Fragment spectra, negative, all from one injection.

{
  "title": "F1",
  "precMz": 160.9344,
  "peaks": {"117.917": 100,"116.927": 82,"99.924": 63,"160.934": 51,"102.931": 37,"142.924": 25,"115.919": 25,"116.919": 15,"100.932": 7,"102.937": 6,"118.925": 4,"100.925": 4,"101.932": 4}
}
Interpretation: Reads as inorganic or metal-containing ion. The spectrum may be mixed. Retention time: 190 s. CE 21.5.

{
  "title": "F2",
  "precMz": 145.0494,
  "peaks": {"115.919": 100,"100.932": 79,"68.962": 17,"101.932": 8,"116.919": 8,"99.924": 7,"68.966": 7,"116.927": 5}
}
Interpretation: Reads as inorganic or metal-containing ion. The spectrum may be mixed. Retention time: 192 s. CE 21.5.

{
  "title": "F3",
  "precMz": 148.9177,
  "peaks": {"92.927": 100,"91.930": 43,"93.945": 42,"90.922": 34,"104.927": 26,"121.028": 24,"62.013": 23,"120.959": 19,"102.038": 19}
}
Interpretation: Reads as inorganic or metal-containing ion. Retention time: 193 s. CE 21.5.

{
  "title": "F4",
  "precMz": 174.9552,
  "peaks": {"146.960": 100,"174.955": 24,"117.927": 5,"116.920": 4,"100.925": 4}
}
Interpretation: Reads as inorganic or metal-containing ion. Retention time: 196 s. CE 21.5.

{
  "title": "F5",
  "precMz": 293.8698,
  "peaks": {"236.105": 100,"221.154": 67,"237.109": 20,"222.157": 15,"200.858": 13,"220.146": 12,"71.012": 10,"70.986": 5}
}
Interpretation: Reads as inorganic or metal-containing ion. A better scan would help confirm this. The spectrum may be mixed. Retention time: 192 s. CE 21.5.

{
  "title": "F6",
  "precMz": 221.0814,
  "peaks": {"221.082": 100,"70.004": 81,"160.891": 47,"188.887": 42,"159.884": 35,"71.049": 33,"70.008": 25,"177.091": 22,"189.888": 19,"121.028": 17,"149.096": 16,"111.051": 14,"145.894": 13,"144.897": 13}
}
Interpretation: Ion formula probably C12H13O4-. Retention time: 191 s. CE 21.5.

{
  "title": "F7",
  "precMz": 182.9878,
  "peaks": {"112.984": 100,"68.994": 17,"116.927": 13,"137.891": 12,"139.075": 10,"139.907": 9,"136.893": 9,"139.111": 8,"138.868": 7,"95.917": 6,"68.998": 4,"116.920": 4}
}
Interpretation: Reads as inorganic or metal-containing ion. Retention time: 196 s. CE 21.5.

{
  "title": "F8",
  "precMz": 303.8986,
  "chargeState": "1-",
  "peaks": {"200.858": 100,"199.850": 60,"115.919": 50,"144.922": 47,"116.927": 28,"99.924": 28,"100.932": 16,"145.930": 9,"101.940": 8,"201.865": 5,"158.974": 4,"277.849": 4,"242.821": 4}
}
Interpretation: Reads as inorganic or metal-containing ion. Retention time: 190 s. CE 21.5.

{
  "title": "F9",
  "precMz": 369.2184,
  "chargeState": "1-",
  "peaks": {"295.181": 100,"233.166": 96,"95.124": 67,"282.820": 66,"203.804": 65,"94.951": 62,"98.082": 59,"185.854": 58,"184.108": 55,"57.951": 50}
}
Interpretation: Ion formula probably C22H29N2O3-. A better scan would help confirm this. Retention time: 193 s. CE 21.5.

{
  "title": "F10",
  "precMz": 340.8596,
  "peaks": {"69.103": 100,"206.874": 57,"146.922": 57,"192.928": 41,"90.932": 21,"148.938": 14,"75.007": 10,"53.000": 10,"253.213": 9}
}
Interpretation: Reads as inorganic or metal-containing ion. Retention time: 189 s. CE 21.5.

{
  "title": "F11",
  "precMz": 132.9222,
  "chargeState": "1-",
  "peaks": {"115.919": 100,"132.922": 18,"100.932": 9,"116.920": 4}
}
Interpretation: Reads as inorganic or metal-containing ion. A better scan would help confirm this. Retention time: 192 s. CE 21.5.

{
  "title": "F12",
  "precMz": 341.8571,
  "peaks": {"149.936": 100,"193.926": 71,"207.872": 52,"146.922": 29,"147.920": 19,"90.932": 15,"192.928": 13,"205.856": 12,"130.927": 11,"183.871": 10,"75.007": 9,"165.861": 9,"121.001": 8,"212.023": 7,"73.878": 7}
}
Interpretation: Reads as inorganic or metal-containing ion. Retention time: 193 s. CE 21.5.

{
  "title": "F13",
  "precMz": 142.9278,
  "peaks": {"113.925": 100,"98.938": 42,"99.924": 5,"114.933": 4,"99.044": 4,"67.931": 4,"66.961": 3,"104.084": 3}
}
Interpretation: Reads as inorganic or metal-containing ion. Retention time: 190 s. CE 21.5.

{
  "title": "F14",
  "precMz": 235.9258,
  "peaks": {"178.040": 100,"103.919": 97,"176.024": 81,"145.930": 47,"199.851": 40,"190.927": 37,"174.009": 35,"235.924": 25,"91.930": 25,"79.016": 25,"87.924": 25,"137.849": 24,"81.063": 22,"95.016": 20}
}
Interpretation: Reads as inorganic or metal-containing ion. Retention time: 197 s. CE 21.5.

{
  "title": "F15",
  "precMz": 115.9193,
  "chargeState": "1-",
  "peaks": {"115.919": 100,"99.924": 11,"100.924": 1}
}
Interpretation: Reads as inorganic or metal-containing ion. A better scan would help confirm this. Retention time: 188 s. CE 21.5.

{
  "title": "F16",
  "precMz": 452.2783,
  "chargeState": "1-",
  "peaks": {"255.233": [100, "C16H31O2-"],"452.278": [88, "C21H43NO7P- (precursor)"],"196.037": [9, "C5H11NO5P-"]}
}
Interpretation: Likely the lipid LPE 16:0 (C21H44NO7P, [M-H]-). Retention time: 192 s. CE 21.5.

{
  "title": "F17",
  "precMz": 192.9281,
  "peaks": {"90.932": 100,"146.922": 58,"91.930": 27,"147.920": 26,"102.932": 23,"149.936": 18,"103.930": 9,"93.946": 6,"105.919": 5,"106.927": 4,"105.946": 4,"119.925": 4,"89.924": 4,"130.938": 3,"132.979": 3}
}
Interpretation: Reads as inorganic or metal-containing ion. Retention time: 192 s. CE 21.5.

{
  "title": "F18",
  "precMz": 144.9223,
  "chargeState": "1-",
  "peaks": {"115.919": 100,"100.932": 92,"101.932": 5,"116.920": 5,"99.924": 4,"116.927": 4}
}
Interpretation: Reads as inorganic or metal-containing ion. Retention time: 190 s. CE 21.5.

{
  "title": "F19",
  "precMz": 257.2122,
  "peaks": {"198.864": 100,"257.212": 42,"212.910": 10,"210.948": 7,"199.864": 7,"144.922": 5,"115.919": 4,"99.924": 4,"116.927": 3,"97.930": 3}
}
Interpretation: Reads as inorganic or metal-containing ion. The spectrum may be mixed. Retention time: 194 s. CE 21.5.

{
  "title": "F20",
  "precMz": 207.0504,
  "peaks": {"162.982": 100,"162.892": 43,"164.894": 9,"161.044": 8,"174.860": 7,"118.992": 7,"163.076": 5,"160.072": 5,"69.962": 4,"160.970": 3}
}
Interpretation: Reads as inorganic or metal-containing ion. The spectrum may be mixed. Retention time: 194 s. CE 21.5.

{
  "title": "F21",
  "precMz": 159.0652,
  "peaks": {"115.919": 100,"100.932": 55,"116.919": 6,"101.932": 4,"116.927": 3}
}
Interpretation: Reads as inorganic or metal-containing ion. The spectrum may be mixed. Retention time: 192 s. CE 21.5.

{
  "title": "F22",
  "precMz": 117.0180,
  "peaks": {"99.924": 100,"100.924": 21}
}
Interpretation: Reads as inorganic or metal-containing ion. A better scan would help confirm this. The spectrum may be mixed. Retention time: 191 s. CE 21.5.

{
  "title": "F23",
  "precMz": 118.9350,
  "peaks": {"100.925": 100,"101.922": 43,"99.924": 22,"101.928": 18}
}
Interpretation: Reads as inorganic or metal-containing ion. A better scan would help confirm this. The spectrum may be mixed. Retention time: 195 s. CE 21.5.

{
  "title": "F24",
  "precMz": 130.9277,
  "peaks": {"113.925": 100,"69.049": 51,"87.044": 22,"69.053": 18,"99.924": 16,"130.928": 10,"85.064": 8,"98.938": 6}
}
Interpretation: Reads as inorganic or metal-containing ion. Retention time: 189 s. CE 21.5.

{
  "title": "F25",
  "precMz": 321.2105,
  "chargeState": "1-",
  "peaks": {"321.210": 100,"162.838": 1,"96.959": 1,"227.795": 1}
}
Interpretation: Ion formula probably C16H33O4S-. A better scan would help confirm this. Retention time: 196 s. CE 21.5.

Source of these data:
Sample origin: Solanum lycopersicum
Instrument: Thermo Q Exactive Plus Orbitrap
Sample metadata: strain: Moneymaker; extract: isopropanol/chloroform/methanol lipid extraction; material: roots; treatment: control (no waterlogging); method: C30 reversed phase, negative mode; chromatography: Reversed phase; Thermo Accucore C30 (150 x 2.1mm,2.6um)
Project: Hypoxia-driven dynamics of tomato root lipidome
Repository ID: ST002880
